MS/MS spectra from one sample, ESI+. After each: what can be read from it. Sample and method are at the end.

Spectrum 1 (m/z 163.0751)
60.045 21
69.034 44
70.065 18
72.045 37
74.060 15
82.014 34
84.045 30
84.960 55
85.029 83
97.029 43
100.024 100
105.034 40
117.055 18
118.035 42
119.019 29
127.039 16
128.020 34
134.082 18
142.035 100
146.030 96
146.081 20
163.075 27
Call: Neutral losses: C6H6 to 85.029. By mass alone: 97.029 C5H5O2+, 85.029 C4H5O2+, 70.065 C4H8N+, 69.034 C4H5O+. Possible markers: 70.065 (proline immonium). Observed at 0.2 min.

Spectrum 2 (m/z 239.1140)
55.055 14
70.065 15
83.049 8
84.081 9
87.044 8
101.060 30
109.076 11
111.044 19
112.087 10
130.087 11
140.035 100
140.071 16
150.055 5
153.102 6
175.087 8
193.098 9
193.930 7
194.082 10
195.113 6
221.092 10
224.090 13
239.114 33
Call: Ion formula probably C10H15N4O3+. Confidence 0.88. Observed at 0.4 min.
Peak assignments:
55.055: C4H7+
70.065: C4H8N+
83.049: C5H7O+
84.081: C5H10N+
87.044: C4H7O2+
101.060: C5H9O2+
109.076: C6H9N2+
111.044: C6H7O2+
112.087: C5H10N3+
130.087: C6H12NO2+
140.035: C6H6NO3+ loss of C4H9N3
140.071: C7H10NO2+ loss of C3H5N3O
150.055: C8H8NO2+ loss of C2H7N3O
153.102: C8H13N2O+ loss of C2H2N2O2
224.090: C9H12N4O3+•
239.114: C10H15N4O3+ precursor

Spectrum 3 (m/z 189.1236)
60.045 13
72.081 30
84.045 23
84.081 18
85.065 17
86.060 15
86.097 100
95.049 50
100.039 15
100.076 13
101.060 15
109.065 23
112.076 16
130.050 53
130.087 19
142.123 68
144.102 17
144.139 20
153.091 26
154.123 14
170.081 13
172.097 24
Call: C8H17N2O3+; most likely C8H16N2O3 as [M+H]+. No structure assigned. Confidence 0.90. Observed at 0.4 min.
Peak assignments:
60.045: C2H6NO+
72.081: C4H10N+
84.045: C4H6NO+
84.081: C5H10N+
85.065: C5H9O+
86.060: C4H8NO+
86.097: C5H12N+
95.049: C6H7O+ loss of C2H10N2O2
100.039: C4H6NO2+ loss of C4H11NO
100.076: C5H10NO+ loss of C3H7NO2
101.060: C5H9O2+ loss of C3H8N2O
109.065: C7H9O+ loss of CH8N2O2
112.076: C6H10NO+ loss of C2H7NO2
130.050: C5H8NO3+ loss of C3H9N
130.087: C6H12NO2+ loss of C2H5NO
144.102: C7H14NO2+ loss of CH3NO
172.097: C8H14NO3+ loss of NH3

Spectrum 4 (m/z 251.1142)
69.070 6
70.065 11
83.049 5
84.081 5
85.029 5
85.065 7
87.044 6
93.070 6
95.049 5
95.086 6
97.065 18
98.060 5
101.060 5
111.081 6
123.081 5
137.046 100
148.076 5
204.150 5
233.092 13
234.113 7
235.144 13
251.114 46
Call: C11H15N4O3+; most likely C11H14N4O3 as [M+H]+. No structure assigned. This scan alone may not settle the call. Confidence 0.75. Observed at 0.8 min.
Peak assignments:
69.070: C5H9+
70.065: C4H8N+
83.049: C5H7O+
84.081: C5H10N+
85.029: C4H5O2+
85.065: C5H9O+
87.044: C4H7O2+
93.070: C7H9+
95.049: C6H7O+
95.086: C7H11+
97.065: C6H9O+
98.060: C5H8NO+
101.060: C5H9O2+
111.081: C7H11O+
123.081: C8H11O+
137.046: C5H5N4O+
148.076: C9H10NO+
251.114: C11H15N4O3+ precursor

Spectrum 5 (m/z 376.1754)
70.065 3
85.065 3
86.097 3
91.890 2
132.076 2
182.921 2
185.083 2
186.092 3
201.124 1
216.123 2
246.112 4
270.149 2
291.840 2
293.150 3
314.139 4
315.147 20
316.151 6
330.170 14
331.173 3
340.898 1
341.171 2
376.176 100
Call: Ion formula probably C20H26NO6+. Confidence 0.84. Observed at 0.8 min.
Ranked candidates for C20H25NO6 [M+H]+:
0.14 N-{[(4-butyl-2-oxo-2H-chromen-7-yl)oxy]acetyl}-valine, CCCCc1cc(=O)oc2cc(OCC(=O)NC(C(=O)O)C(C)C)ccc12
0.12 CCCc1cc(=O)oc2c(C)c(OCC(=O)NC(C(=O)O)C(C)C)ccc12
0.07 CCCc1cc(=O)oc2c(C)c(OCC(=O)NC(CCC)C(=O)O)ccc12
0.07 CCc1cc(=O)oc2c(C)c(OCC(=O)NC(C(=O)O)C(C)CC)ccc12
0.04 N-{[(2-oxo-4-propyl-2H-chromen-7-yl)oxy]acetyl}-leucine, CCCc1cc(=O)oc2cc(OCC(=O)NC(CC(C)C)C(=O)O)ccc12
0.56 not listed
Peak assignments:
70.065: C4H8N+
85.065: C5H9O+
86.097: C5H12N+
185.083: C12H11NO+•
186.092: C12H12NO+
216.123: C10H18NO4+
246.112: C14H16NO3+
270.149: C17H20NO2+
314.139: C18H20NO4+ loss of C2H6O2
315.147: C18H21NO4+•
330.170: C19H24NO4+ loss of CH2O2
376.176: C20H26NO6+ precursor

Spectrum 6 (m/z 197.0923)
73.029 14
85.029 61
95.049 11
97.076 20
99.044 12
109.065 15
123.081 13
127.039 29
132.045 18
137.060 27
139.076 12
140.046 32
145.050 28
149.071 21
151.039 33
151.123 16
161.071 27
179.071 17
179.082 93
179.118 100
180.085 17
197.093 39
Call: Neutral losses: H2O to 179.082, 2 H2O to 161.071. By mass alone: 140.046 C5H6N3O2+, 139.076 C8H11O2+, 137.060 C8H9O2+, 127.039 C6H7O3+, 123.081 C8H11O+, 109.065 C7H9O+, 99.044 C5H7O2+, 97.076 C5H9N2+, 95.049 C6H7O+, 85.029 C4H5O2+, 73.029 C3H5O2+. Observed at 0.9 min.

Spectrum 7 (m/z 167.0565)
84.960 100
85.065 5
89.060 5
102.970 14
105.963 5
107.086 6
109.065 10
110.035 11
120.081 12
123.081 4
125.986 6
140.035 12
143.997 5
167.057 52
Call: Ion formula probably C6H7N4O2+. Much of the strong signal is not assigned to this ion. Observed at 1.0 min.

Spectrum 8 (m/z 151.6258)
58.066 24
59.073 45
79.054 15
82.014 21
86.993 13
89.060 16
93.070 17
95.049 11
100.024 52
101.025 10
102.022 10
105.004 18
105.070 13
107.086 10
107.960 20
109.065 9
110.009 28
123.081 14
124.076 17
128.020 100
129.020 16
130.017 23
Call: Not annotated. Observed at 1.2 min.

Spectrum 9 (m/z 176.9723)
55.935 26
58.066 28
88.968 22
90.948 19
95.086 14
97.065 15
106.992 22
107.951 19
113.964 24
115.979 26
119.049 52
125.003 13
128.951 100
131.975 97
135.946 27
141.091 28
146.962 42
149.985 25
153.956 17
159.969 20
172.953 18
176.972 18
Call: Likely inorganic or metal-containing ion. Confidence 0.80. Observed at 1.8 min.

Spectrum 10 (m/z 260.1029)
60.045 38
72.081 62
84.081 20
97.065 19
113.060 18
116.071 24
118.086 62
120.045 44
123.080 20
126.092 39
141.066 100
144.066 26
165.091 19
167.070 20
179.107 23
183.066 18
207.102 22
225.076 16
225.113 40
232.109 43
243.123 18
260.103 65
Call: C13H14N3O3+; most likely C13H13N3O3 as [M+H]+. No structure assigned. This scan alone may not settle the call. Confidence 0.75. Observed at 1.9 min.
Peak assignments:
60.045: C2H6NO+
84.081: C5H10N+
97.065: C6H9O+
113.060: C6H9O2+
116.071: C5H10NO2+
120.045: C7H6NO+
123.080: C8H11O+
141.066: C6H9N2O2+
144.066: C6H10NO3+
165.091: C10H13O2+ loss of C3HN3O
167.070: C9H11O3+ loss of C4H3N3
232.109: C12H14N3O2+ loss of CO
260.103: C13H14N3O3+ precursor

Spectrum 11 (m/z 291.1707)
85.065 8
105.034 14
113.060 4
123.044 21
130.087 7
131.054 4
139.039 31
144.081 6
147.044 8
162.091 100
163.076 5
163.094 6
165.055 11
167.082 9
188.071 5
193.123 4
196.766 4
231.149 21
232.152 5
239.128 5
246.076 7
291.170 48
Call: Ion formula probably C16H23N2O3+. Confidence 0.60. Observed at 1.9 min.
Peak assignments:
85.065: C5H9O+
105.034: C7H5O+
113.060: C6H9O2+
123.044: C7H7O2+
130.087: C6H12NO2+
139.039: C7H7O3+
144.081: C10H10N+
147.044: C9H7O2+
162.091: C10H12NO+
163.076: C10H11O2+
165.055: C9H9O3+
167.082: C8H11N2O2+
188.071: C11H10NO2+
193.123: C12H17O2+ loss of C4H6N2O
231.149: C14H19N2O+ loss of C2H4O2
291.170: C16H23N2O3+ precursor

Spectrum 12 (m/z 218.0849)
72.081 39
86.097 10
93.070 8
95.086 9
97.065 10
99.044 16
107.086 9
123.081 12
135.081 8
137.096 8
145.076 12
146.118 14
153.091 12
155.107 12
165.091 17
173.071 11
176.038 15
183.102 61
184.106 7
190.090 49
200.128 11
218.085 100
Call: Neutral losses: CO to 190.090, C3H6 to 176.038. By mass alone: 155.107 C9H15O2+, 146.118 C7H16NO2+, 137.096 C9H13O+, 123.081 C8H11O+, 107.086 C8H11+, 99.044 C5H7O2+, 97.065 C6H9O+, 95.086 C7H11+, 93.070 C7H9+, 86.097 C5H12N+, 72.081 C4H10N+. Possible markers: 86.097 (leucine or isoleucine immonium). Observed at 2.2 min.

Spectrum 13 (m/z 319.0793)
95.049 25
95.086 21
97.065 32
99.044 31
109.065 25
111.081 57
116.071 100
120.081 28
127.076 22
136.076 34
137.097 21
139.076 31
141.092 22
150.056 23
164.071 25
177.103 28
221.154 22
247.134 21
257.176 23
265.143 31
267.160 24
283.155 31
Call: By mass alone: 141.092 C8H13O2+, 139.076 C8H11O2+, 137.097 C9H13O+, 136.076 C8H10NO+, 127.076 C7H11O2+, 116.071 C5H10NO2+, 111.081 C7H11O+, 109.065 C7H9O+, 99.044 C5H7O2+, 97.065 C6H9O+, 95.086 C7H11+, 95.049 C6H7O+. Possible markers: 136.076 (tyrosine immonium). Observed at 2.6 min.

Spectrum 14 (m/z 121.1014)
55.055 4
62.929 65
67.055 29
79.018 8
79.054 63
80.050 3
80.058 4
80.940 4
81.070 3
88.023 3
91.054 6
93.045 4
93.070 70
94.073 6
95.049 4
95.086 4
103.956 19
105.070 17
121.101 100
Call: Ion formula C9H13+; adduct and structure open. This scan alone may not settle the call. Confidence 0.98. Observed at 2.6 min.
Ranked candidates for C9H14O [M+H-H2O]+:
0.05 cyclonona-2,6-dien-1-ol, OC1C=CCCC=CCC1
0.03 nona-3,5,7-trien-2-ol, CC=CC=CC=CC(C)O
0.92 not listed
Peak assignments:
55.055: C4H7+ loss of C5H6
67.055: C5H7+ loss of C4H6
79.054: C6H7+ loss of C3H6
81.070: C6H9+ loss of C3H4
91.054: C7H7+ loss of C2H6
93.070: C7H9+ loss of C2H4
95.086: C7H11+ loss of C2H2
105.070: C8H9+ loss of CH4
121.101: C9H13+ precursor

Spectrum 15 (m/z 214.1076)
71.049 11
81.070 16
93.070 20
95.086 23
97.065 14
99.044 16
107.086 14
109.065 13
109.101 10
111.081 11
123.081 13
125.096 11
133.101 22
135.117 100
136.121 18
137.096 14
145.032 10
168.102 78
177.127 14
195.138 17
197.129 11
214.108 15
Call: C10H16NO4+; most likely C10H15NO4 as [M+H]+. No structure assigned. Confidence 0.85. Observed at 2.6 min.
Ranked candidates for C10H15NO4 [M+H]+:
0.27 kainic acid, C=C(C)C1CNC(C(=O)O)C1CC(=O)O
0.04 CC1(C)OC(=O)CC2C(C(=O)O)NCC21
0.69 not listed
Peak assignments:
71.049: C4H7O+
81.070: C6H9+
93.070: C7H9+
95.086: C7H11+
97.065: C6H9O+
99.044: C5H7O2+
107.086: C8H11+
109.065: C7H9O+
109.101: C8H13+
111.081: C7H11O+
123.081: C8H11O+ loss of C2H5NO3
125.096: C8H13O+ loss of C2H3NO3
137.096: C9H13O+ loss of CH3NO3
168.102: C9H14NO2+ loss of CH2O2
214.108: C10H16NO4+ precursor

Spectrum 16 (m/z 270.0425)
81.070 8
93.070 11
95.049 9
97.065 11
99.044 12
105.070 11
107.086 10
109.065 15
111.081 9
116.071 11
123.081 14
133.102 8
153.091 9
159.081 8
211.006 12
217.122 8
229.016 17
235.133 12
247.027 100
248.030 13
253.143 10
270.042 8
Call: By mass alone: 123.081 C8H11O+, 116.071 C5H10NO2+, 111.081 C7H11O+, 109.065 C7H9O+, 107.086 C8H11+, 105.070 C8H9+, 99.044 C5H7O2+, 97.065 C6H9O+, 95.049 C6H7O+, 93.070 C7H9+, 81.070 C6H9+. Observed at 2.7 min.

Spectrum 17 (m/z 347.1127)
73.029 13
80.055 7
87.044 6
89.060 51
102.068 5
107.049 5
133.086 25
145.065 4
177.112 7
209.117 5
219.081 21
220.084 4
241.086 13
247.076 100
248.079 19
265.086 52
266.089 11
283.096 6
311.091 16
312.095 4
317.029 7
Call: Ion formula probably C18H19O7+. Confidence 0.83. Observed at 2.9 min.
Peak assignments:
73.029: C3H5O2+
87.044: C4H7O2+
89.060: C4H9O2+
107.049: C7H7O+
133.086: C6H13O3+
145.065: C10H9O+
219.081: C16H11O+
241.086: C15H13O3+
247.076: C17H11O2+
265.086: C17H13O3+ loss of CH6O4
283.096: C17H15O4+ loss of CH2O2 + H2O
311.091: C18H15O5+ loss of 2 H2O

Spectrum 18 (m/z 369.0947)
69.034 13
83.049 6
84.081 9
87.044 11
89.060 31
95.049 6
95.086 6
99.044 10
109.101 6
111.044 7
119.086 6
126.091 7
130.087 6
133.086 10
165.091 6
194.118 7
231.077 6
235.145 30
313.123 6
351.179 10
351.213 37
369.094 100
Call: By mass alone: 133.086 C6H13O3+, 130.087 C6H12NO2+, 126.091 C7H12NO+, 119.086 C9H11+, 111.044 C6H7O2+, 109.101 C8H13+, 99.044 C5H7O2+, 95.086 C7H11+, 95.049 C6H7O+, 89.060 C4H9O2+, 87.044 C4H7O2+, 84.081 C5H10N+, 83.049 C5H7O+, 69.034 C4H5O+. Possible markers: 133.086 (polyethylene glycol unit), 89.060 (polyethylene glycol unit), 84.081 (lysine or pipecolate immonium). Observed at 2.9 min.

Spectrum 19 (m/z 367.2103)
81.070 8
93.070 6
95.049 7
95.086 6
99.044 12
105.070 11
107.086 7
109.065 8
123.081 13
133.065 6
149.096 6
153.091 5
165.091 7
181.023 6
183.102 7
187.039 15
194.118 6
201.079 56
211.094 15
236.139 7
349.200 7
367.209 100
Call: Neutral losses: H2O to 349.200. By mass alone: 149.096 C10H13O+, 123.081 C8H11O+, 109.065 C7H9O+, 107.086 C8H11+, 105.070 C8H9+, 99.044 C5H7O2+, 95.086 C7H11+, 95.049 C6H7O+, 93.070 C7H9+, 81.070 C6H9+. Observed at 3.0 min.

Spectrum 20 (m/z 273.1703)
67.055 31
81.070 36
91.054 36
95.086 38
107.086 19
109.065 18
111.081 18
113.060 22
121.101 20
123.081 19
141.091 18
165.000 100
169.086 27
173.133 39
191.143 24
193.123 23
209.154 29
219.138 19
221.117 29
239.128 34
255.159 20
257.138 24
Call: Ion formula probably C14H25O5+. Confidence 0.51. Observed at 3.0 min.
Peak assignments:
67.055: C5H7+
81.070: C6H9+
91.054: C7H7+
95.086: C7H11+
107.086: C8H11+
109.065: C7H9O+
111.081: C7H11O+
113.060: C6H9O2+
121.101: C9H13+
123.081: C8H11O+
141.091: C8H13O2+
169.086: C9H13O3+
173.133: C13H17+
191.143: C13H19O+ loss of CH6O4
193.123: C12H17O2+ loss of C2H8O3
209.154: C13H21O2+ loss of CH2O2 + H2O
219.138: C14H19O2+ loss of 3 H2O
221.117: C13H17O3+ loss of CH8O2
239.128: C13H19O4+ loss of CH6O
255.159: C14H23O4+ loss of H2O
257.138: C13H21O5+ loss of CH4

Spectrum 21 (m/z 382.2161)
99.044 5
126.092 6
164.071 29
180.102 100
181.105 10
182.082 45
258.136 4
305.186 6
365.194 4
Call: Tentative formulas, best first: C19H32N3O3S+ 0.48. By mass alone: 126.092 C7H12NO+, 99.044 C5H7O2+. Observed at 3.1 min.

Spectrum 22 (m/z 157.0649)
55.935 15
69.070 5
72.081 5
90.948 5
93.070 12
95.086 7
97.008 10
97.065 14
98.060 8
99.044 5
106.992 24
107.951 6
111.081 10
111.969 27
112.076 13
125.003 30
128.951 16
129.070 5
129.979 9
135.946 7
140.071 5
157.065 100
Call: Neutral losses: CO to 129.070. By mass alone: 129.070 C10H9+, 95.086 C7H11+, 93.070 C7H9+. Observed at 3.1 min.

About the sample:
Species: Homo sapiens
MS platform: Q Exactive
Study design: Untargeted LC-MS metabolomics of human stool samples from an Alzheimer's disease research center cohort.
This injection: material: stool
Study: U19 Stanford ADRC Samples
Repository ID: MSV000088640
